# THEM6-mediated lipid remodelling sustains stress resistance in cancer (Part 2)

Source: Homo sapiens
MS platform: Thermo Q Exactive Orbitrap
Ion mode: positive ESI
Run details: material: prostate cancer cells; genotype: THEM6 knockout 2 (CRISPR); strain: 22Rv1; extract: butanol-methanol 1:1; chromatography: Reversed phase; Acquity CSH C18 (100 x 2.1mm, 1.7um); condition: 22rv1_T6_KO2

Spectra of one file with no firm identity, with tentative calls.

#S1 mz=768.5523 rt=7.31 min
55.9980,1
86.0962,1
184.0735,100 C5H15NO4P+
768.5469,3 C43H79NO8P+ precursor
Ion formula probably C43H79NO8P+.

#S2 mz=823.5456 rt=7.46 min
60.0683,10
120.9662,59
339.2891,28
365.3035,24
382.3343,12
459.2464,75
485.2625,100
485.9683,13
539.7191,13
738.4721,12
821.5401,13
Ion formula probably C44H81NaO10P+.

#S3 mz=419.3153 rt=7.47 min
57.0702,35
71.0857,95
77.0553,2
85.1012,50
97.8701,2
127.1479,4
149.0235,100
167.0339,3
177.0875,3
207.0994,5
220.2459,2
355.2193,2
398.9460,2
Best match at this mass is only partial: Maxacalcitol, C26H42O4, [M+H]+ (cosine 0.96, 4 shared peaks). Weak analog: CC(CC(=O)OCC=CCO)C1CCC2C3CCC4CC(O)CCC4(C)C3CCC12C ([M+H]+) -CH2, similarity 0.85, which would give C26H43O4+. Candidate ion formulas, none certain: C26H43O4+, score 0.89. Under C26H43O4+: assigned ions: 149.0235 C8H5O3+, 127.1479 C9H19+, 85.1012 C6H13+, 71.0857 C5H11+, 57.0702 C4H9+.

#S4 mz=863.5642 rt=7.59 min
69.0703,2
81.0698,5 C6H9+
83.0856,5 C6H11+
95.0859,3
97.1015,5 C7H13+
109.1011,3
121.1015,4
133.9273,2
135.1165,3
206.8920,3
231.2595,2
247.2425,2
264.2682,12
265.2515,9
265.2747,4
282.2780,2
284.0224,2
339.2900,5 C21H39O3+
365.1498,2
521.5131,3
603.5346,100 C39H71O4+
Ion C45H84O13P+, likely [M+H]+ of C45H83O13P; structure open. (p = 0.78)

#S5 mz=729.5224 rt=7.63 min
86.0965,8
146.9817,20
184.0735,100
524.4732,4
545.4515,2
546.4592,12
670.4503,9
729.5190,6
Ion formula probably C38H76NNaO8P+. The selected precursor is its M+1 isotope peak. (p = 0.76)

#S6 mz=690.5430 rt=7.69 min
50.1654,1
55.2990,2
55.8808,1
74.8858,1
91.3671,7
100.5583,2
162.3451,2
184.0735,100 C5H15NO4P+
191.3456,2
302.4012,2
Composition C38H77NO7P+; not identified further. Likely class: Glycerophospholipids. A better scan would help confirm this. (p = 0.96)

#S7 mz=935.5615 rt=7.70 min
74.9078,6
79.9360,5
100.9796,5
176.8078,5
234.2785,6
265.2569,7
283.0186,100 C6H13NaO9P+
497.1443,6
554.8817,6
554.9774,6
657.0113,7
675.5329,10
904.8569,7
Likely the lipid PI 40:5 (C49H85O13P, [M+Na]+). (p = 0.85)

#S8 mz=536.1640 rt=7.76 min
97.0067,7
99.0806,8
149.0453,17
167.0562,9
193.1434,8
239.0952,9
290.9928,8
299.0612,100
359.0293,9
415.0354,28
Likely siloxane background ion. (p = 0.95)

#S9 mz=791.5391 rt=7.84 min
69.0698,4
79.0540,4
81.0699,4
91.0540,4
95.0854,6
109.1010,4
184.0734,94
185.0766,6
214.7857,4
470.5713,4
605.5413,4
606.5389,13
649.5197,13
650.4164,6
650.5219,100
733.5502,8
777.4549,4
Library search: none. Formula: undetermined. Losses from the precursor: C2H8NO4P to 650.5219. Fragments with one fitting formula: 95.0854 C7H11+.

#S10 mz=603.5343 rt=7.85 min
57.0703,12 C4H9+
67.0545,14 C5H7+
69.0701,8 C5H9+
71.0858,11 C5H11+
81.0700,26 C6H9+
83.0856,13 C6H11+
85.1013,10 C6H13+
93.0702,5 C7H9+
95.0856,34 C7H11+
97.1013,16 C7H13+
107.0860,4 C8H11+
109.1013,15 C8H13+
111.1169,6 C8H15+
121.1013,9 C9H13+
123.1167,7 C9H15+
135.1170,7 C10H15+
137.1328,7 C10H17+
149.1324,4 C11H17+
265.2517,5 C18H33O+
267.2686,4 C18H35O+
339.2893,4 C21H39O3+
603.5353,100 C39H71O4+ precursor
Ion C39H71O4+, likely [M+H-H2O]+ of C39H72O5; structure open. Likely class: Glycerolipids. (p = 0.86)

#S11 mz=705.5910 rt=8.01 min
86.0964,2
91.3743,2
184.0735,100 C5H15NO4P+
185.0776,2
Composition C39H82N2O6P+; not identified further. Likely class: Sphingolipids. (p = 1.00)

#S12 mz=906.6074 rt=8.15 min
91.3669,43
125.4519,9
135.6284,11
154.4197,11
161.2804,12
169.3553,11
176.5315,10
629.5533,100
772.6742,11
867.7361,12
Ion formula probably C47H89NO13P+. Some main peaks are unassigned, so the spectrum may be mixed.

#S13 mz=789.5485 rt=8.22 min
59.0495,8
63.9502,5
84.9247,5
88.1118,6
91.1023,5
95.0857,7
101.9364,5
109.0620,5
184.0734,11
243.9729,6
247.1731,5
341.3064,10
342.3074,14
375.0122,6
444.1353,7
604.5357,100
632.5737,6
Likely the lipid PS 36:2 (C42H78NO10P, [M+H]+). The selected precursor is its M+1 isotope peak. (p = 0.87)

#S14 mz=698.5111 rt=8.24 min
62.9482,7
87.9505,8
111.9791,8
111.9890,9
119.0855,11 C9H11+
335.2582,100 C21H35O3+
364.2614,42 C18H39NO4P+
405.1215,9
540.4077,9
540.8929,10
624.7370,10
Ion formula probably C39H73NO7P+. (p = 0.72)

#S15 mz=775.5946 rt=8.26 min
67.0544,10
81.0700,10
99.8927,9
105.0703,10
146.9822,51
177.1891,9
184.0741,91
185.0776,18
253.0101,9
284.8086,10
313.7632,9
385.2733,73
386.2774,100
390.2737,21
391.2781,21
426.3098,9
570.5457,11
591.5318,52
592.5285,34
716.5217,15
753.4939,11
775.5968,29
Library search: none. Formula: undetermined. Losses from the precursor: C3H9N to 716.5217. Fragments with one fitting formula: 105.0703 C8H9+, 81.0700 C6H9+, 67.0544 C5H7+.

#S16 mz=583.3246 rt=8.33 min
64.0020,6
70.0182,7
155.0105,99 C3H8O5P+
160.8949,7
317.0597,10
334.9140,8
341.3059,100 C21H41O3+
Likely the lipid LPI 18:0 (C27H53O12P, [M+H-H2O]+). (p = 0.76)

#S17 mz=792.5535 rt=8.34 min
86.0965,3
95.0855,1
184.0735,100 C5H15NO4P+
365.3048,6 C23H41O3+
651.5356,13 C43H71O4+
Ion formula probably C45H79NO8P+. Likely class: Glycerophospholipids. (p = 0.85)

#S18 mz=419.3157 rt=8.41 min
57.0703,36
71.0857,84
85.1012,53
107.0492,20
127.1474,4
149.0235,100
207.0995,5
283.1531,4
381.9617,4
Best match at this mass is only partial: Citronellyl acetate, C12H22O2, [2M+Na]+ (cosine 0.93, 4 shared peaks). Candidate ion formulas, none certain: C26H43O4+, score 0.89. Under C26H43O4+: peaks explained: 149.0235 C8H5O3+, 127.1474 C9H19+, 107.0492 C7H7O+, 85.1012 C6H13+, 71.0857 C5H11+, 57.0703 C4H9+.

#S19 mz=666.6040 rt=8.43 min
257.0186,12
283.2639,100 C18H35O2+
309.2779,91 C20H37O2+
357.3945,14
533.3266,14
666.6005,61 C41H80NO5+ precursor
Ion formula probably C41H80NO5+.

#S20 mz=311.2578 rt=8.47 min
69.0701,10 C5H9+
81.0702,9 C6H9+
83.0858,8 C6H11+
109.1013,8 C8H13+
121.1013,10 C9H13+
220.2773,7
311.2581,100 C19H35O3+ precursor
Tentatively S-Methoprene, COC(C)(C)CCCC(C)CC=CC(C)=CC(=O)OC(C)C (C19H34O3, [M+H]+). (p = 0.56).
Possible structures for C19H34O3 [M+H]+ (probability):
  S-Methoprene, COC(C)(C)CCCC(C)CC=CC(C)=CC(=O)OC(C)C (0.56)
  COC(CCC(C)CC=CC(C)=CC(=O)OC(C)C)C(C)C (0.06)
  ethyl (2E,4E)-11-ethoxy-3,7,11-trimethyldodeca-2,4-dienoate, CCOC(=O)C=C(C)C=CCC(C)CCCC(C)(C)OCC (0.04)
  other (0.34)

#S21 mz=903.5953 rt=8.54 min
91.8700,7
184.0730,12 C9H12O4+•
387.1083,7 C20H19O8+
464.7840,9
643.5673,100 C42H75O4+
A weak lead: PI 39:3, C48H87O13P, [M+H]+. (p = 0.67)

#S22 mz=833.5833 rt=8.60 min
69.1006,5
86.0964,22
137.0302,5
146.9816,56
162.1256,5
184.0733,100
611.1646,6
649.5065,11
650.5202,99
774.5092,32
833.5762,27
Ion formula probably C46H84NNaO8P+. The selected precursor is its M+1 isotope peak. (p = 0.76)
